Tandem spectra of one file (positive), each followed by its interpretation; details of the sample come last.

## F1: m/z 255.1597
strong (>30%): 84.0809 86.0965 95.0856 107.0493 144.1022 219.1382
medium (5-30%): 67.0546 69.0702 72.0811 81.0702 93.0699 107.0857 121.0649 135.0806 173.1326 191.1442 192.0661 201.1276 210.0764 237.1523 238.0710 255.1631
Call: Neutral losses: 2 H2O to 219.1382, 3 H2O to 201.1276, CH2O2 + H2O to 191.1442. By mass alone: 107.0857 C8H11+, 95.0856 C7H11+, 93.0699 C7H9+, 86.0965 C5H12N+, 84.0809 C5H10N+, 81.0702 C6H9+, 72.0811 C4H10N+, 69.0702 C5H9+, 67.0546 C5H7+. Commonly read as 86.0965 (leucine or isoleucine immonium), 84.0809 (lysine or pipecolate immonium), though other structures fit. Eluted at 164 s.

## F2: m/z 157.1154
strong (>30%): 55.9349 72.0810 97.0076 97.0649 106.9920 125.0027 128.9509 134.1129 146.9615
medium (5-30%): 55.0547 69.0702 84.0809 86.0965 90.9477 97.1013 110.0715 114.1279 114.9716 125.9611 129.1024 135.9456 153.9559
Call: No confident match or formula. Eluted at 111 s.

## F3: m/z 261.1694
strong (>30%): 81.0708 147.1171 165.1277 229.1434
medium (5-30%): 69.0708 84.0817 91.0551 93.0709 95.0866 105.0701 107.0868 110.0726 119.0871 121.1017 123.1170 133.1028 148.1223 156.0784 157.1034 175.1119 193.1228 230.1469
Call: Neutral losses: CH4O to 229.1434. By mass alone: 147.1171 C11H15+, 123.1170 C9H15+, 107.0868 C8H11+, 105.0701 C8H9+, 95.0866 C7H11+, 93.0709 C7H9+, 91.0551 C7H7+, 84.0817 C5H10N+, 81.0708 C6H9+, 69.0708 C5H9+. Commonly read as 91.0551 (benzyl or tropylium), though other structures fit. Eluted at 217 s.

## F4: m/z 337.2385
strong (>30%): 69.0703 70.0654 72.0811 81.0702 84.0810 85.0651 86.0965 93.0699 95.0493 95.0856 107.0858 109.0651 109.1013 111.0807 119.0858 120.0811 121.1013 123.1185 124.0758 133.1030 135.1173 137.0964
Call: By mass alone: 135.1173 C10H15+, 120.0811 C8H10N+, 119.0858 C9H11+, 109.1013 C8H13+, 107.0858 C8H11+, 95.0856 C7H11+, 93.0699 C7H9+, 86.0965 C5H12N+, 84.0810 C5H10N+, 81.0702 C6H9+, 72.0811 C4H10N+, 70.0654 C4H8N+, 69.0703 C5H9+. Commonly read as 120.0811 (phenylalanine immonium), 86.0965 (leucine or isoleucine immonium), 84.0810 (lysine or pipecolate immonium), though other structures fit. Eluted at 185 s.

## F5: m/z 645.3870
strong (>30%): 70.0654 [C4H8N+] 72.0810 [C4H10N+] 86.0965 [C5H12N+] 171.1128 [C8H15N2O2+] 254.1496 [C12H20N3O3+]
medium (5-30%): 74.0603 [C3H8NO+] 84.0444 [C4H6NO+] 84.0808 [C5H10N+] 102.0550 [C4H8NO2+] 116.0707 [C5H10NO2+] 129.1025 [C6H13N2O+] 143.1181 [C7H15N2O+] 169.1337 [C9H17N2O+] 187.1443 [C9H19N2O2+] 199.1808 [C11H23N2O+] 215.1390 [C10H19N2O3+] 261.1439 268.1654 [C13H22N3O3+] 272.1600 [C12H22N3O4+] 339.2388 367.2340 385.2450
Call: Ion C29H53N6O10+, likely [M+H]+ of C29H52N6O10; structure open. Estimated probability 0.76. Eluted at 139 s.

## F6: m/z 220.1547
strong (>30%): 69.0701 [C5H9+] 81.0700 [C6H9+] 84.0809 [C5H10N+] 95.0855 [C7H11+] 105.0700 [C8H9+] 111.1182 [C8H15+] 119.0870 [C9H11+] 139.1119 [C9H15O+] 157.1224 [C9H17O2+] 161.1327 203.1440
medium (5-30%): 79.0551 [C6H7+] 91.0552 [C7H7+] 93.0700 [C7H9+] 109.1023 [C8H13+] 121.1012 133.1030 147.1190 159.1189 175.0304 175.1490 203.1296 [C10H19O4+]
Call: Best ion formula, uncertain: C10H22NO4+. Estimated probability 0.88. Eluted at 193 s.

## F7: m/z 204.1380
strong (>30%): 84.0809 [C5H10N+] 86.0965 [C5H12N+] 120.0810 [C8H10N+] 158.1177 164.0706
medium (5-30%): 69.0703 [C5H9+] 72.0811 [C4H10N+] 84.0446 [C4H6NO+] 85.0651 [C5H9O+] 103.0543 [C8H7+] 121.0845 126.0553 129.1024 130.0868 132.1021 133.1013 [C10H13+] 138.0555 146.0601 [C9H8NO+] 147.1149 159.1225 188.0713
weak (<5%): 71.0494 [C4H7O+]
Call: Best ion formula, uncertain: C13H18NO+. This spectrum alone may not be enough to confirm it. Estimated probability 0.81. Eluted at 135 s.

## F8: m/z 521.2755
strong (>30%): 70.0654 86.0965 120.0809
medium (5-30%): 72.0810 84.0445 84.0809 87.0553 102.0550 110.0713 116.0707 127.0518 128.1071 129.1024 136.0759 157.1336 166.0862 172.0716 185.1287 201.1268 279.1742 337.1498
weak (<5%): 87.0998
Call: By mass alone: 120.0809 C8H10N+, 116.0707 C5H10NO2+, 102.0550 C4H8NO2+, 87.0553 C3H7N2O+, 86.0965 C5H12N+, 84.0809 C5H10N+, 84.0445 C4H6NO+, 72.0810 C4H10N+, 70.0654 C4H8N+. Commonly read as 120.0809 (phenylalanine immonium), 86.0965 (leucine or isoleucine immonium), 84.0809 (lysine or pipecolate immonium), though other structures fit. Eluted at 137 s.

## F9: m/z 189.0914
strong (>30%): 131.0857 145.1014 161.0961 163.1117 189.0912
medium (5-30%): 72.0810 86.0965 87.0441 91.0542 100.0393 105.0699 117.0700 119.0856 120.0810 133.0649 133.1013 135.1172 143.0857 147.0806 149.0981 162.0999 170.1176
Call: Neutral losses: CO to 161.0961, C2H2O to 147.0806, CO2 to 145.1014, CH2O2 to 143.0857. By mass alone: 145.1014 C11H13+, 143.0857 C11H11+, 133.1013 C10H13+, 131.0857 C10H11+, 120.0810 C8H10N+, 119.0856 C9H11+, 117.0700 C9H9+, 105.0699 C8H9+, 91.0542 C7H7+, 86.0965 C5H12N+, 72.0810 C4H10N+. Commonly read as 120.0810 (phenylalanine immonium), 91.0542 (benzyl or tropylium), 86.0965 (leucine or isoleucine immonium), though other structures fit. Eluted at 143 s.

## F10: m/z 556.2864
strong (>30%): 70.0655 [C4H8N+] 72.0811 [C4H10N+] 86.0965 [C5H12N+] 136.0760 [C8H10NO+]
medium (5-30%): 74.0602 [C3H8NO+] 84.0445 [C4H6NO+] 84.0809 [C5H10N+] 87.0554 [C3H7N2O+] 102.0550 [C4H8NO2+] 110.0714 [C5H8N3+] 114.0915 [C6H12NO+] 116.0708 [C5H10NO2+] 120.0809 [C8H10N+] 129.1024 [C6H13N2O+] 169.1337 [C9H17N2O+] 185.1679 197.1289 [C10H17N2O2+] 199.1813 [C11H23N2O+] 213.1632 [C16H21+] 227.1752 [C12H23N2O2+] 229.1585 [C16H21O+] 249.1593 [C14H21N2O2+]
Call: Best ion formula, uncertain: C26H42N3O10+. This spectrum alone may not be enough to confirm it. Estimated probability 0.68. Eluted at 154 s.
Structure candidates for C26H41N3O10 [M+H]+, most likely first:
- COC(=O)C(Cc1ccccc1)NC(=O)C(CC(C)C)NC(=O)C(NCC(=O)C(O)C(O)C(O)CO)C(C)O (in silico) (11%)
- not listed (89%)

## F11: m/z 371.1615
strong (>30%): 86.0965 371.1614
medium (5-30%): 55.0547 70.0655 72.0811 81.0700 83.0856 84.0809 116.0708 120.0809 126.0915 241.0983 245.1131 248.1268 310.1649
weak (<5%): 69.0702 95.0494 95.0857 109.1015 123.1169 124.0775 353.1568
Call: By mass alone: 123.1169 C9H15+, 120.0809 C8H10N+, 116.0708 C5H10NO2+, 109.1015 C8H13+, 95.0857 C7H11+, 86.0965 C5H12N+, 84.0809 C5H10N+, 83.0856 C6H11+, 81.0700 C6H9+, 72.0811 C4H10N+, 70.0655 C4H8N+, 69.0702 C5H9+, 55.0547 C4H7+. Commonly read as 120.0809 (phenylalanine immonium), 86.0965 (leucine or isoleucine immonium), 84.0809 (lysine or pipecolate immonium), though other structures fit. Eluted at 176 s.

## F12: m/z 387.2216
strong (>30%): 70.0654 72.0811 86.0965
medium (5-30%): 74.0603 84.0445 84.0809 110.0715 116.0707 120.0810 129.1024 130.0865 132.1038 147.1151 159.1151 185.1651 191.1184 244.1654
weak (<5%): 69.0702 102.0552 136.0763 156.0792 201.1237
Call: By mass alone: 120.0810 C8H10N+, 116.0707 C5H10NO2+, 86.0965 C5H12N+, 84.0809 C5H10N+, 84.0445 C4H6NO+, 74.0603 C3H8NO+, 72.0811 C4H10N+, 70.0654 C4H8N+. Commonly read as 120.0810 (phenylalanine immonium), 86.0965 (leucine or isoleucine immonium), 84.0809 (lysine or pipecolate immonium), though other structures fit. Eluted at 152 s.

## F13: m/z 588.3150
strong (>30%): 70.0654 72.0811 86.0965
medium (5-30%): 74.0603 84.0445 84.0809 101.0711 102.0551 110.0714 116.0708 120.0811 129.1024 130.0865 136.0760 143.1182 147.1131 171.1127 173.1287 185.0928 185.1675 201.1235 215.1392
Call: By mass alone: 120.0811 C8H10N+, 116.0708 C5H10NO2+, 102.0551 C4H8NO2+, 101.0711 C4H9N2O+, 86.0965 C5H12N+, 84.0809 C5H10N+, 84.0445 C4H6NO+, 74.0603 C3H8NO+, 72.0811 C4H10N+, 70.0654 C4H8N+. Commonly read as 86.0965 (leucine or isoleucine immonium), 84.0809 (lysine or pipecolate immonium), 70.0654 (proline immonium), though other structures fit. Eluted at 135 s.

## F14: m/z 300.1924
strong (>30%): 86.0965 [C5H12N+] 143.1181 [C7H15N2O+]
medium (5-30%): 70.0654 [C4H8N+] 72.0811 [C4H10N+] 84.0809 [C5H10N+] 130.0865 [C6H12NO2+] 132.1021 [C6H14NO2+] 171.1129 [C8H15N2O2+]
weak (<5%): 69.0702 84.0445 116.0707 120.0809 129.1024 [C6H13N2O+] 189.1236 256.1908
Call: Ion C14H26N3O4+, likely [M+H]+ of C14H25N3O4; structure open. Estimated probability 0.85. Eluted at 139 s.

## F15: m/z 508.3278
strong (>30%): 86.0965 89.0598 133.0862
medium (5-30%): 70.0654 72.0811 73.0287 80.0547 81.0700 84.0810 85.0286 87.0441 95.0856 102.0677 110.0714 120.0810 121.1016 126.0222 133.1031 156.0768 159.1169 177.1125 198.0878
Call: By mass alone: 159.1169 C12H15+, 120.0810 C8H10N+, 95.0856 C7H11+, 89.0598 C4H9O2+, 87.0441 C4H7O2+, 86.0965 C5H12N+, 85.0286 C4H5O2+, 84.0810 C5H10N+, 81.0700 C6H9+, 73.0287 C3H5O2+, 72.0811 C4H10N+, 70.0654 C4H8N+. Commonly read as 89.0598 (polyethylene glycol unit), 86.0965 (leucine or isoleucine immonium), 84.0810 (lysine or pipecolate immonium), though other structures fit. Eluted at 199 s.

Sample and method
Organism: Mus musculus
MS platform: Q-Exactive
Study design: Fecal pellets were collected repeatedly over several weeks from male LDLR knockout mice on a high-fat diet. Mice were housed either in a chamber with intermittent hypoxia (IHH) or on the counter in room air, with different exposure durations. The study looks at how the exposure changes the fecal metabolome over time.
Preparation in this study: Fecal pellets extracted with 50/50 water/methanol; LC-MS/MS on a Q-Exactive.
Run details: time: collection 1; latitude and longitude as deposited: 32.84 N, 117.26 W; genotype: LDLR knockout; extract: 50/50 water/methanol; medium: high-fat diet; treatment: room air control; setting: On counter; cage: 3; dose: 8 weeks; material: feces
Title: Mouse Fecal Metabolites
Repository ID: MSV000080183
